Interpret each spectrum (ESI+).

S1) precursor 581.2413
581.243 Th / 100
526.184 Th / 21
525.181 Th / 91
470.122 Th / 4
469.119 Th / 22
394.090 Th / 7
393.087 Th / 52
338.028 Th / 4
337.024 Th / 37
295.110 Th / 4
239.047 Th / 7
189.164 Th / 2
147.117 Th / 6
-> Neutral losses: C4H8 to 525.181. Low-mass fragments fit 147.117 C11H15+. Formula: undetermined. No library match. Observed at 7.8 min.

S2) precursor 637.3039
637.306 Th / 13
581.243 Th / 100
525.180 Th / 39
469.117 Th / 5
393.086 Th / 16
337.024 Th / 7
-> Neutral losses: C4H8 to 581.243. Tentative formulas, best first: C27H50NaO15+ (score 0.40, explains 100%). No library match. Observed at 7.9 min.

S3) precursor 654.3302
637.306 Th / 34 (C33H51O8P2+ loss of NH3)
634.920 Th / 4
619.435 Th / 3
581.242 Th / 100 (C29H43O8P2+ loss of C4H11N)
571.818 Th / 3
536.312 Th / 3
525.183 Th / 16
523.751 Th / 3
505.059 Th / 3
461.944 Th / 3
447.150 Th / 3
393.086 Th / 8 (C15H23O8P2+)
342.338 Th / 3
231.074 Th / 3
219.173 Th / 3
173.001 Th / 4
161.129 Th / 3
139.821 Th / 3
97.907 Th / 3
-> Tentative composition C33H54NO8P2+. Observed at 7.9 min.
Chance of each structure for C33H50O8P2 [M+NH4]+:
  CC(C)(C)c1ccc(OP2(=O)OCC3(CO2)COP(=O)(Oc2ccc(C(C)(C)C)cc2C(C)(C)C)OC3)c(C(C)(C)C)c1 (33%)
  something else (67%)

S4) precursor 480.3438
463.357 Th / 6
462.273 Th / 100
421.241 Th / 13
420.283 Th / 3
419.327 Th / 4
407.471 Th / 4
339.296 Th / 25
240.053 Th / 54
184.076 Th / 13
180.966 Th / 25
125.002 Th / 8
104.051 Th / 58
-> Tentative composition C24H51NO6P+. A better scan would help confirm this. Observed at 8.1 min.

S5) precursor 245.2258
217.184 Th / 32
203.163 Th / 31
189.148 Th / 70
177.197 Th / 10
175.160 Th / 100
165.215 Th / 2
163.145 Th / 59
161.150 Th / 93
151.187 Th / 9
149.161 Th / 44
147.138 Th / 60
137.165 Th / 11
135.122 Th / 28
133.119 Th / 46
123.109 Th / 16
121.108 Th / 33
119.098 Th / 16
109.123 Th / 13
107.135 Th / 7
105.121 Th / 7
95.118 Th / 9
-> Tentative composition C18H29+. Possibly formed in the source. Some main peaks are unassigned, so the spectrum may be mixed. Observed at 8.2 min.

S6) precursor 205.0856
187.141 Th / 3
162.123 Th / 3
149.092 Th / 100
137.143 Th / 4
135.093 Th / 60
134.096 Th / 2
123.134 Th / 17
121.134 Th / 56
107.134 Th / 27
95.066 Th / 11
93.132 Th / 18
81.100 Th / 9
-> Tentative composition C12H13O3+. A better scan would help confirm this. Some main peaks are unassigned, so the spectrum may be mixed. Observed at 8.3 min.

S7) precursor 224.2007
224.201 Th / 100 (precursor)
207.174 Th / 37 (C14H23O+ loss of NH3)
189.164 Th / 32 (C14H21+ loss of H2O + NH3)
165.164 Th / 3 (C12H21+ loss of C2H5NO)
163.148 Th / 1
161.132 Th / 1
154.123 Th / 1
151.112 Th / 1
149.133 Th / 1
147.117 Th / 2 (C11H15+ loss of C3H11NO)
142.123 Th / 3 (C8H16NO+ loss of C6H10)
137.096 Th / 1
135.117 Th / 1
133.101 Th / 3
128.107 Th / 4 (C7H14NO+ loss of C7H12)
125.096 Th / 1
123.117 Th / 4 (C9H15+)
121.101 Th / 1
119.085 Th / 1
114.091 Th / 3 (C6H12NO+)
111.080 Th / 1
109.101 Th / 6 (C8H13+)
107.085 Th / 1
100.076 Th / 1
97.101 Th / 1
95.085 Th / 4 (C7H11+)
-> A weak lead: FA 14:2 amide, C14H25NO, [M+H]+. Observed at 8.3 min.

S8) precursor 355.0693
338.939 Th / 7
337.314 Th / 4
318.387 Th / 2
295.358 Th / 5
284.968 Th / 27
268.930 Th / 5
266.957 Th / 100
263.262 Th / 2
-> Likely siloxane background ion. A better scan would help confirm this. Observed at 8.7 min.

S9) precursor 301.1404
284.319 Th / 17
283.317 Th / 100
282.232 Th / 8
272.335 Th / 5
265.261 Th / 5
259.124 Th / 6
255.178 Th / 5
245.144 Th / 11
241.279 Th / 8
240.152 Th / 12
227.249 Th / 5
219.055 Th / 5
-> The ion is C16H22NaO4+. This ion alone may not settle the call. Observed at 8.7 min.

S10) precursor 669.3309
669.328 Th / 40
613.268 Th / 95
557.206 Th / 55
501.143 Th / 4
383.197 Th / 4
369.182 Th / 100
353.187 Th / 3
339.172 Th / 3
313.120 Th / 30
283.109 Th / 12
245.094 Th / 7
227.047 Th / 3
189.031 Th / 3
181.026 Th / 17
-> Neutral losses: C4H8 to 613.268. Tentative formulas, best first: C41H46N2NaO5+ (score 0.09, explains 100%). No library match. Observed at 8.8 min.

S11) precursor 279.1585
149.023 Th / 100 (C8H5O3+)
-> C16H23O4+; most likely C16H22O4 as [M+H]+. No structure assigned. Likely class: Benzene and substituted derivatives. A better scan would help confirm this. Observed at 8.9 min.
Chance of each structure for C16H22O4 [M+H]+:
  Diisobutyl phthalate, CC(C)COC(=O)c1ccccc1C(=O)OCC(C)C (25%)
  Dibutyl phthalate, CCCCOC(=O)c1ccccc1C(=O)OCCCC (6%)
  Octyl hydrogen phthalate, CCCCCCCCOC(=O)c1ccccc1C(=O)O (4%)
  something else (65%)

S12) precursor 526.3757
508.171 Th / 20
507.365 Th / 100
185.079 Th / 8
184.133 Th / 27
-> Tentative composition C26H55NO7P+. The selected precursor is its M+2 isotope peak. Observed at 9.0 min.

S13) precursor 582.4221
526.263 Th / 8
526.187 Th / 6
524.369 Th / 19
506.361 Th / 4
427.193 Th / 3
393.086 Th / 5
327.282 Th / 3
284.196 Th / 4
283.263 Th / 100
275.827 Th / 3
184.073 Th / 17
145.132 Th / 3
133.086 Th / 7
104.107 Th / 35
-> Low-mass fragments fit 133.086 C6H13O3+, 104.107 C5H14NO+. Formula: undetermined. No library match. Observed at 9.0 min.

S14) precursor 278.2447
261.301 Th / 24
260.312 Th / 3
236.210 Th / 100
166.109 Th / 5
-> Tentative composition C16H33NNaO+. This ion alone may not settle the call. Observed at 9.1 min.

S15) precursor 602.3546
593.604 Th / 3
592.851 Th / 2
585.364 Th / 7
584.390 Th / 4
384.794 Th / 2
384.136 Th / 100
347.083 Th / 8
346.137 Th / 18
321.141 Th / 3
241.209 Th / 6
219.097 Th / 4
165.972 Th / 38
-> The ion is C34H49N3NaO5+. A better scan would help confirm this. Observed at 9.2 min.

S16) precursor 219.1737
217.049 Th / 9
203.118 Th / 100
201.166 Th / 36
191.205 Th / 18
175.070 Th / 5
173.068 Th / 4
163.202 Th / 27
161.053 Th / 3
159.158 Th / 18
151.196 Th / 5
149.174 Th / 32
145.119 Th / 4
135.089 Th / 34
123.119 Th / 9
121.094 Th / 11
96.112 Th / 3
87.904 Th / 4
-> Tentative composition C15H23O+. A better scan would help confirm this. Some main peaks are unassigned, so the spectrum may be mixed. Observed at 9.2 min.

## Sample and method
Organism or sample type: Homo sapiens
Extract: modified Folch chloroform/methanol
Method: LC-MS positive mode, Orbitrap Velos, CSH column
Material: plasma
Study: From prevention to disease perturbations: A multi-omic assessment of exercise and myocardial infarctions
